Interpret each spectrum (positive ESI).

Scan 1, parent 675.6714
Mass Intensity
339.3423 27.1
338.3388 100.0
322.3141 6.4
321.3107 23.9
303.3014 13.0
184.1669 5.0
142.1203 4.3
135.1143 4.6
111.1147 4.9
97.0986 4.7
A weak lead: FA 22:1 amide, C22H43NO, [2M+H]+. This ion alone may not settle the call. Retention time: 9.2 min.

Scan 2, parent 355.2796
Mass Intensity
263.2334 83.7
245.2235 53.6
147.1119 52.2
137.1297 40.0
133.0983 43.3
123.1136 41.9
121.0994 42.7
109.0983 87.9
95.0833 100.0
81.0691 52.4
Fragments with one fitting formula: 147.1119 C6H15N2O2+. Retention time: 7.6 min.

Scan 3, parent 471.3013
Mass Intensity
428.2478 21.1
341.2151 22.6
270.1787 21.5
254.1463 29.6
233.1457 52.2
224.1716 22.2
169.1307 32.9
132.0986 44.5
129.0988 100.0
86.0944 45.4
Unknown. Retention time: 3.6 min.

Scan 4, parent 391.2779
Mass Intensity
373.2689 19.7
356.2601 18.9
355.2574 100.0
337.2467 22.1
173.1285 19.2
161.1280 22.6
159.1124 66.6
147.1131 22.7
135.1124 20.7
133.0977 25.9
Ranked ion formulas (unconfirmed): C19H39N2O6+ (score 0.23, explains 88%). Mass differences fit 2 H2O to 355.2574, 3 H2O to 337.2467. Retention time: 4.9 min.

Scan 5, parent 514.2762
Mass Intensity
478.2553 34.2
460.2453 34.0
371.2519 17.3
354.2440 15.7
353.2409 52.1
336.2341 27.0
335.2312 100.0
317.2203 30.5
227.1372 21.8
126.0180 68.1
Mass differences fit 2 H2O to 478.2553, 3 H2O to 460.2453. Fragments with one fitting formula: 126.0180 C5H4NO3+. Retention time: 4.1 min.

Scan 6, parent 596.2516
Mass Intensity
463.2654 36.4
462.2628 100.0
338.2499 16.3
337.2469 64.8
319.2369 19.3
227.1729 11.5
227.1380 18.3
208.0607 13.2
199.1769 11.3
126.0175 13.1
Tentatively 3-Sulfocholyltaurine, CC(CCC(=O)NCCS(=O)(=O)O)C1CCC2C3C(O)CC4CC(OS(=O)(=O)O)CCC4(C)C3CC(O)C12C or a related isomer (C26H45NO10S2, [M+H]+). Retention time: 3.9 min.
Possible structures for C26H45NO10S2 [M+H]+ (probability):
0.40 3-Sulfocholyltaurine, CC(CCC(=O)NCCS(=O)(=O)O)C1CCC2C3C(O)CC4CC(OS(=O)(=O)O)CCC4(C)C3CC(O)C12C
0.13 CC(CCC(=O)NCCS(=O)(=O)O)C1CCC2C3C(OS(=O)(=O)O)CC4CC(O)CCC4(C)C3CC(O)C12C
0.06 CC(CCC(=O)NCCS(=O)(=O)O)C1CCC2C3C(OS(=O)(=O)O)C(O)C4CC(O)CCC4(C)C3CCC12C
0.41 none of these

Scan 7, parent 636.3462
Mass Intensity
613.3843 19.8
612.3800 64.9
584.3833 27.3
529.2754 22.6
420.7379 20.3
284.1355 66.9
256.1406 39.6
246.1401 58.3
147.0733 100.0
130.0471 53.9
Unassigned. Retention time: 3.9 min.

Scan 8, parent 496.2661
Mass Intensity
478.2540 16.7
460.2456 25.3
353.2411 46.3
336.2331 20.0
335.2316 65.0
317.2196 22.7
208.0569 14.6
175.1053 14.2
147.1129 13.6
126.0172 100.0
Ranked ion formulas (unconfirmed): C24H38N3O8+ (score 0.40, explains 92%). Mass differences fit H2O to 478.2540, 2 H2O to 460.2456. Retention time: 4.1 min.

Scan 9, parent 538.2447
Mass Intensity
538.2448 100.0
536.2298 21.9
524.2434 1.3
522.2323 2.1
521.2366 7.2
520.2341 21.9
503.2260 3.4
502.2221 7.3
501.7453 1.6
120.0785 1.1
Ranked ion formulas (unconfirmed): C30H36NO8+ (score 0.59, explains 87%). The first would be C30H35NO8 as [M+H]+. Mass differences fit H2O to 520.2341, 2 H2O to 502.2221. Retention time: 4.8 min.

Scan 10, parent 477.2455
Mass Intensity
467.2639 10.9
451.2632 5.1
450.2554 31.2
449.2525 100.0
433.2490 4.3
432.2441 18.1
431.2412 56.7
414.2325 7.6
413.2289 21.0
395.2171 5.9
Mass differences fit CH2O2 to 431.2412, CH2O2 + H2O to 413.2289. Retention time: 5.9 min.

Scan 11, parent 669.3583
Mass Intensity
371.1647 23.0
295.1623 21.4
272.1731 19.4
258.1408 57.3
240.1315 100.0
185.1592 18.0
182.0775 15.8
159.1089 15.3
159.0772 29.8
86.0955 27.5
Fragments with one fitting formula: 86.0955 C5H12N+. Often a marker: 86.0955 (leucine or isoleucine immonium); isomers are possible. Retention time: 3.9 min.

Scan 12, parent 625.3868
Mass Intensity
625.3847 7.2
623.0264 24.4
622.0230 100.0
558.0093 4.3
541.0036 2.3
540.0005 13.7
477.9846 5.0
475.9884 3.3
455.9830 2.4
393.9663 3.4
Best ion formula, uncertain: C32H58NaO10+. This ion alone may not settle the call. Much of the strong signal is not assigned to this ion. Retention time: 6.7 min.

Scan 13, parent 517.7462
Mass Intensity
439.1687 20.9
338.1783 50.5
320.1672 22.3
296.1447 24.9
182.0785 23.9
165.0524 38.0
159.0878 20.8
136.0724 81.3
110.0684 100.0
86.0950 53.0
Fragments with one fitting formula: 86.0950 C5H12N+. Often a marker: 86.0950 (leucine or isoleucine immonium); isomers are possible. Retention time: 3.6 min.

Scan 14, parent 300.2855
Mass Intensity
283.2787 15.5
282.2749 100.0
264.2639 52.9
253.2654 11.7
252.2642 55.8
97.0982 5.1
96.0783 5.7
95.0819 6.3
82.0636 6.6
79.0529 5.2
Mass differences fit H2O to 282.2749, 2 H2O to 264.2639. Retention time: 6.2 min.

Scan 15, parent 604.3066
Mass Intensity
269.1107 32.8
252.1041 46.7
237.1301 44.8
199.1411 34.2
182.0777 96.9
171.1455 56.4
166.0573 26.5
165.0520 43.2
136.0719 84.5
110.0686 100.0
No confident match or formula. Retention time: 3.8 min.

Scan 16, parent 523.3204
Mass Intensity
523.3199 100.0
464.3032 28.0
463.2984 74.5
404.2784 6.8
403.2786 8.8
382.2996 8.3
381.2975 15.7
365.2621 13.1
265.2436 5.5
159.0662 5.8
Best ion formula, uncertain: C27H48NaO8+. A better scan would help confirm this. Retention time: 8.7 min.
Possible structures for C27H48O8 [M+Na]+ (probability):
0.24 2,3-diacetyloxypropyl 12-acetyloxyoctadecanoate, CCCCCCC(CCCCCCCCCCC(=O)OCC(COC(C)=O)OC(C)=O)OC(C)=O
0.04 1,3-diacetyloxypropan-2-yl 12-acetyloxyoctadecanoate, CCCCCCC(CCCCCCCCCCC(=O)OC(COC(C)=O)COC(C)=O)OC(C)=O
0.04 CCCCCCCC(CCCCCCCCCC(=O)OCC(COC(C)=O)OC(C)=O)OC(C)=O
0.68 none of these

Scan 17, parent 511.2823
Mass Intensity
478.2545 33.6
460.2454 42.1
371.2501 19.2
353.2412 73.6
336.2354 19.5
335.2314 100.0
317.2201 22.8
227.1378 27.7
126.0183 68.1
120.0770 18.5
Fragments with one fitting formula: 126.0183 C5H4NO3+. Retention time: 4.1 min.

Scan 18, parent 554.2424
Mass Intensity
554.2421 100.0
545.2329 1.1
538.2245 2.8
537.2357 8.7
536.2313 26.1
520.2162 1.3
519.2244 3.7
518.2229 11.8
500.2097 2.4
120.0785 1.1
Ranked ion formulas (unconfirmed): C27H40NO9S+ (score 0.19, explains 81%). Mass differences fit H2O to 536.2313, 2 H2O to 518.2229. Retention time: 4.0 min.

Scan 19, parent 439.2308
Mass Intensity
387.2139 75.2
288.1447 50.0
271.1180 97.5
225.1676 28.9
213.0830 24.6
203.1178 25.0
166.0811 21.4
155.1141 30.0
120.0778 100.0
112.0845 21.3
Best ion formula, uncertain: C22H32N4NaO4+. This ion alone may not settle the call. Retention time: 3.7 min.

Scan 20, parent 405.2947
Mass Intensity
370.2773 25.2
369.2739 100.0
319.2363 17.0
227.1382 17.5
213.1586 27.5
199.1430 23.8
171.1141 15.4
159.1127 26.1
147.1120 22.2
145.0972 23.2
Ranked ion formulas (unconfirmed): C20H41N2O6+ (score 0.09, explains 76%). Mass differences fit 2 H2O to 369.2739. Fragments with one fitting formula: 147.1120 C6H15N2O2+. Retention time: 6.0 min.

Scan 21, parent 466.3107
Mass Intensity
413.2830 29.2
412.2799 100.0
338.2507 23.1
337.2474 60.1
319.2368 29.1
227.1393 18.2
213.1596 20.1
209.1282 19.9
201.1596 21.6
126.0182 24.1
Mass differences fit 3 H2O to 412.2799. Fragments with one fitting formula: 126.0182 C5H4NO3+. Retention time: 4.8 min.

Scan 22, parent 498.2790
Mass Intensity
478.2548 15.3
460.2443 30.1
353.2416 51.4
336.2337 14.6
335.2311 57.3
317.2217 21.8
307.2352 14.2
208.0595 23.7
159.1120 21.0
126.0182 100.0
Fragments with one fitting formula: 126.0182 C5H4NO3+. Retention time: 4.1 min.

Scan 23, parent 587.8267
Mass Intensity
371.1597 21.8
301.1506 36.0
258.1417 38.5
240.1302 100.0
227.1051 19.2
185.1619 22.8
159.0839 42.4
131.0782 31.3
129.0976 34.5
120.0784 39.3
Not annotated. Retention time: 3.8 min.

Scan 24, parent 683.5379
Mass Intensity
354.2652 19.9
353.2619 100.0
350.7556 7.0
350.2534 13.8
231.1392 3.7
Best ion formula, uncertain: C38H76NaO8+. A better scan would help confirm this. Much of the strong signal is not assigned to this ion. Retention time: 8.0 min.

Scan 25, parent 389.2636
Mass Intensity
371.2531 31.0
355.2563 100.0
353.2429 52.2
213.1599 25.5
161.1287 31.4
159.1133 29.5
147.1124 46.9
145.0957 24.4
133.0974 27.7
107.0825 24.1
Ranked ion formulas (unconfirmed): C19H37N2O6+ (score 0.85, explains 92%). The first would be C19H36N2O6 as [M+H]+. Mass differences fit H2O to 371.2531, 2 H2O to 353.2429. Fragments with one fitting formula: 145.0957 C6H13N2O2+. Retention time: 5.2 min.

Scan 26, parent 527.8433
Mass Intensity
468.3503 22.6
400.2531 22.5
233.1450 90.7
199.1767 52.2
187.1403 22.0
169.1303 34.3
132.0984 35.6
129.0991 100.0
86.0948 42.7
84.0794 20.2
Fragments with one fitting formula: 84.0794 C5H10N+. Often a marker: 84.0794 (lysine or pipecolate immonium); isomers are possible. Retention time: 3.8 min.

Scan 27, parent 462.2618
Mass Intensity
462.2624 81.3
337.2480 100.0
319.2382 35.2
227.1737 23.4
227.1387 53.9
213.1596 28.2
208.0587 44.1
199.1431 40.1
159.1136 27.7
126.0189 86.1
Fragments with one fitting formula: 126.0189 C5H4NO3+. Retention time: 4.4 min.

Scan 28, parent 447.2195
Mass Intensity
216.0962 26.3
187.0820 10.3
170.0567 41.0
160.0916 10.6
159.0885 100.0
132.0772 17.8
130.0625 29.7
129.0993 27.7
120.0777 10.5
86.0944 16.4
Likely formula C22H30N4O6 ([M+H]+, ion C22H31N4O6+). Retention time: 3.6 min.
Possible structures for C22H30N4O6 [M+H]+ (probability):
0.13 CC(C)CC(NC(=O)C(CCC(=O)O)NC(=O)C(N)Cc1c[nH]c2ccccc12)C(=O)O
0.07 CCC(C)C(NC(=O)C(CCC(=O)O)NC(=O)C(N)Cc1c[nH]c2ccccc12)C(=O)O
0.80 none of these

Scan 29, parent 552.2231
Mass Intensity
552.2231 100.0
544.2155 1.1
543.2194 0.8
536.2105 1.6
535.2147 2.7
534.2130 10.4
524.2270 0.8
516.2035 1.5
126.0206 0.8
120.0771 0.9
Mass differences fit H2O to 534.2130, 2 H2O to 516.2035. Retention time: 4.2 min.

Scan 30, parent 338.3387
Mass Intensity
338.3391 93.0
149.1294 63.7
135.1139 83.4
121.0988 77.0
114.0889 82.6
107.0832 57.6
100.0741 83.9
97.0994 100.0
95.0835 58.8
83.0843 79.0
Fragments with one fitting formula: 83.0843 C6H11+. Retention time: 9.2 min.

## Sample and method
Species: Mus musculus
Mass spectrometer: impact
Preparation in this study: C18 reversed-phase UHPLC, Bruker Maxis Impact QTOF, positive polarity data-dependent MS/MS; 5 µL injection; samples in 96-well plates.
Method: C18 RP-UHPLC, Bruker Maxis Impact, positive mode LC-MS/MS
Keywords: GNPS, Metabolomics, mus musculus
